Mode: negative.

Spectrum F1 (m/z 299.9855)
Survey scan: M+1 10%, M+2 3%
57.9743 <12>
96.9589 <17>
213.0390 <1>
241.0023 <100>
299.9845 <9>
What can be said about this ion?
Ion formula probably C7H10NO8S2-. RT = 5.2 min Collision energy 30.

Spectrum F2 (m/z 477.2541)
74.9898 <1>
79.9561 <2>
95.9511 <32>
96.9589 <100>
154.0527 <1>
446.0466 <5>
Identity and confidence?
Tentative formulas, best first: C24H37N4O4S- (score 0.14, explains 90%). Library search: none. The spectrum may be mixed. RT = 5.3 min Collision energy 30.

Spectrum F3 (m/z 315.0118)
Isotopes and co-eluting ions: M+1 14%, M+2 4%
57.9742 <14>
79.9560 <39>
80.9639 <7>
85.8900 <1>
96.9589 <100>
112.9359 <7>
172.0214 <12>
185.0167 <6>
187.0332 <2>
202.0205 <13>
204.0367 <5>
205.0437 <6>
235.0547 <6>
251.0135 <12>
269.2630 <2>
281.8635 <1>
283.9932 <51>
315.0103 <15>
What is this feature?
Ion formula probably C11H11N2O5S2-. RT = 5.3 min Collision energy 30.
Assigned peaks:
57.9742: CNS-
80.9639: HO3S-
96.9589: HO4S-
112.9359: HO3S2-
172.0214: C10H6NS-
205.0437: C10H9N2OS-
315.0103: C11H11N2O5S2- (precursor)

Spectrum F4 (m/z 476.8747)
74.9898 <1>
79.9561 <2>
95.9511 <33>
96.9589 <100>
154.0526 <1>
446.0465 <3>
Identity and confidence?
Likely inorganic or metal-containing ion. RT = 5.3 min Collision energy 30.

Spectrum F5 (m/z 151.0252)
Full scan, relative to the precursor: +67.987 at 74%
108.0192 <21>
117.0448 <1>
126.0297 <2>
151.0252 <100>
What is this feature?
Likely formula C5H4N4O2 ([M-H]-, ion C5H3N4O2-). RT = 5.5 min Collision energy 30.
Candidates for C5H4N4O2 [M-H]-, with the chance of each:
Oxypurinol, O=c1nc2[nH][nH]cc-2c(=O)[nH]1 (14%)
other (86%)
Assigned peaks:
108.0192: C4H2N3O-
151.0252: C5H3N4O2- (precursor)

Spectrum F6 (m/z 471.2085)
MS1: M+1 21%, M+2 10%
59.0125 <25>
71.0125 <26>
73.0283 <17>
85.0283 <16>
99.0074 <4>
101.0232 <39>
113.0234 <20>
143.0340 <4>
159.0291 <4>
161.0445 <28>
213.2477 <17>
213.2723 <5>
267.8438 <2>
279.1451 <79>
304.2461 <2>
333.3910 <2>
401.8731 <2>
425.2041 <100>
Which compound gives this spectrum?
Ion formula probably C19H35O13-. RT = 5.7 min Collision energy 30.

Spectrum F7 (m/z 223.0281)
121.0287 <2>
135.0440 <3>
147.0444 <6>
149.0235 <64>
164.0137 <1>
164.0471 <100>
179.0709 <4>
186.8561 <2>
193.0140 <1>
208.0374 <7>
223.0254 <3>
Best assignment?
Ion formula probably C7H11O6S-. This spectrum alone may not be enough to confirm it. Much of the strong signal is not assigned to this ion. The spectrum may be mixed. RT = 5.7 min Collision energy 30.

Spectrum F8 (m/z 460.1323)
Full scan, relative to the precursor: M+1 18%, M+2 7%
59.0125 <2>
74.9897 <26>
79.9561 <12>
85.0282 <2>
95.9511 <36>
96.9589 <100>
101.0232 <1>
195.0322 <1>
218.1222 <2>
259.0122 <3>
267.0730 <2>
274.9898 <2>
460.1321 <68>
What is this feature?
No confident formula. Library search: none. RT = 5.9 min Collision energy 30.

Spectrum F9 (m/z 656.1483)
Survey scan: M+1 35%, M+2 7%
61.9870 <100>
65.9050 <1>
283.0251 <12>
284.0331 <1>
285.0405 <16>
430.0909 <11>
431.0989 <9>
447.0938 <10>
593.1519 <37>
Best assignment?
Tentative formulas, best first: C28H34NO13S2- (score 0.17, explains 97%). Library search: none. RT = 5.9 min Collision energy 30.

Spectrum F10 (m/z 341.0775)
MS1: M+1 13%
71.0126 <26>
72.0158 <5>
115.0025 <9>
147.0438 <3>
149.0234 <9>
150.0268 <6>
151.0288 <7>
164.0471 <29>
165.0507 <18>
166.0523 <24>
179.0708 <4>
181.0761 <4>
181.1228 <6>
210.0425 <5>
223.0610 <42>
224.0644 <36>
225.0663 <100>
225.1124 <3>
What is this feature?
Small ions: 115.0025 C4H3O4-, 71.0126 C3H3O2-. No confident formula. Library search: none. RT = 6.0 min Collision energy 30.

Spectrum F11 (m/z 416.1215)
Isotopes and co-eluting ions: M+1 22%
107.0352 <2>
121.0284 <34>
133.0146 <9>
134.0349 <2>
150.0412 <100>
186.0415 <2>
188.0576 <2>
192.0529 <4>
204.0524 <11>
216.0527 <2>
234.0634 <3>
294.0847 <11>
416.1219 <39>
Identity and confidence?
Likely formula C18H19N5O7 ([M-H]-, ion C18H18N5O7-). Class: Purine nucleosides. RT = 6.1 min Collision energy 30.
Assigned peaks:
121.0284: C7H5O2-
150.0412: C5H4N5O-
204.0524: C10H8N2O3-•
294.0847: C16H12N3O3-
416.1219: C18H18N5O7- (precursor)

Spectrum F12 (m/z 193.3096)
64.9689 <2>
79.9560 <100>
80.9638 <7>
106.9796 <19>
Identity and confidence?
Likely inorganic or metal-containing ion. RT = 6.2 min Collision energy 30.

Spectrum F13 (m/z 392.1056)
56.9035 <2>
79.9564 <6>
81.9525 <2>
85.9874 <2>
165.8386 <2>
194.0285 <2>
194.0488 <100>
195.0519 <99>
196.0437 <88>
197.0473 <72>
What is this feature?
Tentative formulas, best first: C22H19NO4P- (score 0.72, explains 86%). Top candidate: [M-H]- of C22H20NO4P. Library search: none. RT = 6.2 min Collision energy 30.

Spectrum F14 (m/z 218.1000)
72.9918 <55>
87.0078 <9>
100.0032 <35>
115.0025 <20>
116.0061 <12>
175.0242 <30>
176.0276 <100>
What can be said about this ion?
No confident formula. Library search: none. RT = 6.3 min Collision energy 30.

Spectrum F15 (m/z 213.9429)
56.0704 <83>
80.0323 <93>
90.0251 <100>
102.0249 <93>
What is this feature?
Likely inorganic or metal-containing ion. A better scan would help confirm this. RT = 6.3 min Collision energy 30.

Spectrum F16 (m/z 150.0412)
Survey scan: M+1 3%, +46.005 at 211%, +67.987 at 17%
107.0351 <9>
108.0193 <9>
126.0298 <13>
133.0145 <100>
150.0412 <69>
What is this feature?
[M-H]- of C5H5N5O; best candidate, uncertain: guanine, Nc1nc(O)c2[nH]cnc2n1. A better scan would help confirm this. RT = 6.4 min Collision energy 30.
Candidates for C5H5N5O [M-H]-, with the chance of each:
guanine, Nc1nc(O)c2[nH]cnc2n1 (59%)
other (41%)
Assigned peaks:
107.0351: C4H3N4-
108.0193: C4H2N3O-
150.0412: C5H4N5O- (precursor)

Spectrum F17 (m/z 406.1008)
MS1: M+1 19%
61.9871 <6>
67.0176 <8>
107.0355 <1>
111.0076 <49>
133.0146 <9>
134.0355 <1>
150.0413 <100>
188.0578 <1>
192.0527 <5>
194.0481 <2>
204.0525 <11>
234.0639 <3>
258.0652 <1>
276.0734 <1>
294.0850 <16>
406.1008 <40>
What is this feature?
Small ions: 111.0076 C5H3O3-. No confident formula. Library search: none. RT = 6.4 min Collision energy 30.

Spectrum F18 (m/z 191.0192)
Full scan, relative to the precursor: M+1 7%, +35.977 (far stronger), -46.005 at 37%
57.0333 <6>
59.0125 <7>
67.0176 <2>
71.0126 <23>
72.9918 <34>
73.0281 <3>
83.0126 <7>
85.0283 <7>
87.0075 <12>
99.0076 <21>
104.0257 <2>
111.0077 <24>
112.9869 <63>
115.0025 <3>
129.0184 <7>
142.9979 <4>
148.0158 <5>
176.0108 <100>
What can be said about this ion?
Composition C6H7O7-; not identified further. RT = 6.7 min Collision energy 30.
Assigned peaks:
57.0333: C3H5O-
59.0125: C2H3O2-
71.0126: C3H3O2-
72.9918: C2HO3-
83.0126: C4H3O2-
85.0283: C4H5O2-
87.0075: C3H3O3-
99.0076: C4H3O3-
111.0077: C5H3O3-
112.9869: C4HO4-
129.0184: C5H5O4-

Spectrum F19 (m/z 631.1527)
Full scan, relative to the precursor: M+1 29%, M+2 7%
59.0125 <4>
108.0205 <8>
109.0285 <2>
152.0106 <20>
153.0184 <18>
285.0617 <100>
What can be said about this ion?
Ion formula probably C26H31O18-. Another ion of the same compound would help confirm this. RT = 6.7 min Collision energy 30.

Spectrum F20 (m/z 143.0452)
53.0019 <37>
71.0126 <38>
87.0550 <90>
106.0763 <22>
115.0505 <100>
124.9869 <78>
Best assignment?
Small ions: 87.0550 C3H7N2O-, 71.0126 C3H3O2-. No confident formula. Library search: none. The spectrum may be mixed. RT = 6.7 min Collision energy 30.

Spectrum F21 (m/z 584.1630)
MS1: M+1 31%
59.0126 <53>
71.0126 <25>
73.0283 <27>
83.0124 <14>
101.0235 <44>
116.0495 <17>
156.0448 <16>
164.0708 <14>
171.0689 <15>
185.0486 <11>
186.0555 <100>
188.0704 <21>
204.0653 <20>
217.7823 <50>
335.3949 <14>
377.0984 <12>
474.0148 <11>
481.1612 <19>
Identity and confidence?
Small ions: 116.0495 C8H6N-, 101.0235 C4H5O3-, 73.0283 C3H5O2-, 71.0126 C3H3O2-, 59.0126 C2H3O2-. No confident formula. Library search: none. RT = 6.8 min Collision energy 30.

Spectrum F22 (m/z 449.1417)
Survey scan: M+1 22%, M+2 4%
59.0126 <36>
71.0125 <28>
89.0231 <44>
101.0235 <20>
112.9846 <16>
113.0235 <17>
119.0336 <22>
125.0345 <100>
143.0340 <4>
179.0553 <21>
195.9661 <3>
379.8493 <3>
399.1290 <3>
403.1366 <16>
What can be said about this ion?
Ion formula probably C17H25N2O12-. RT = 7.0 min Collision energy 30.
Assigned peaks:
59.0126: C2H3O2-
71.0125: C3H3O2-
89.0231: C3H5O3-
101.0235: C4H5O3-
113.0235: C5H5O3-
119.0336: C4H7O4-
125.0345: C5H5N2O2-
143.0340: C6H7O4-
179.0553: C6H11O6-

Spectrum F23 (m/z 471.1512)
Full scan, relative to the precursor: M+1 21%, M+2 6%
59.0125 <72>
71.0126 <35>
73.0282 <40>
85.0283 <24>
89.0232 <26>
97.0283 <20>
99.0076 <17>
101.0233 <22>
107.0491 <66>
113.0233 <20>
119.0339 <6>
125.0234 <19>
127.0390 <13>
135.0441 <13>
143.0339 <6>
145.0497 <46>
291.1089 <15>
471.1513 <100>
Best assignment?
Tentative formulas, best first: C21H27O12- (score 0.86, explains 96%). Top candidate: [M-H]- of C21H28O12. Under C21H27O12-: fragments: 145.0497 C6H9O4-, 143.0339 C6H7O4-, 135.0441 C8H7O2-, 127.0390 C6H7O3-, 125.0234 C6H5O3-, 119.0339 C4H7O4-, 113.0233 C5H5O3-, 107.0491 C7H7O-, 101.0233 C4H5O3-, 99.0076 C4H3O3-, 97.0283 C5H5O2-, 89.0232 C3H5O3-, 85.0283 C4H5O2-, 73.0282 C3H5O2-, 71.0126 C3H3O2-, 59.0125 C2H3O2-. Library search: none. RT = 7.4 min Collision energy 30.

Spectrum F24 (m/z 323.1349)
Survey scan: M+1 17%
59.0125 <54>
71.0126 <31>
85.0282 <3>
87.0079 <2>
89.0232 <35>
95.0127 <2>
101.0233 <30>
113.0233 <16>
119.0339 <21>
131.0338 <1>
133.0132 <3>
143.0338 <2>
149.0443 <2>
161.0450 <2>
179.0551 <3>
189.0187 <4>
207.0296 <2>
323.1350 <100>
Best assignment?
Tentative formulas, best first: C13H23O9- (score 0.88, explains 93%); C14H19N4O5- (score 0.10, explains 100%). Under C13H23O9-: fragment formulas: 179.0551 C6H11O6-, 143.0338 C6H7O4-, 133.0132 C4H5O5-, 119.0339 C4H7O4-, 113.0233 C5H5O3-, 101.0233 C4H5O3-, 95.0127 C5H3O2-, 89.0232 C3H5O3-, 85.0282 C4H5O2-, 71.0126 C3H3O2-, 59.0125 C2H3O2-. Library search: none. RT = 7.7 min Collision energy 30.

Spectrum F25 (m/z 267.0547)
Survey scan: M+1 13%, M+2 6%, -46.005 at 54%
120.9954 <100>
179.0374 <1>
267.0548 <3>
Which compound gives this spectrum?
Ion formula probably C9H15O7S-. A better scan would help confirm this. RT = 7.7 min Collision energy 30.
Assigned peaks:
120.9954: C3H5O3S-
267.0548: C9H15O7S- (precursor)

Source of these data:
Source: Arabidopsis thaliana
Mass spectrometer: Thermo Q Exactive HF hybrid Orbitrap
Method: HILIC amide, negative mode
Material: plant tissue
Study: Arabidopsis Nit1 knockout metabolomics
Accession: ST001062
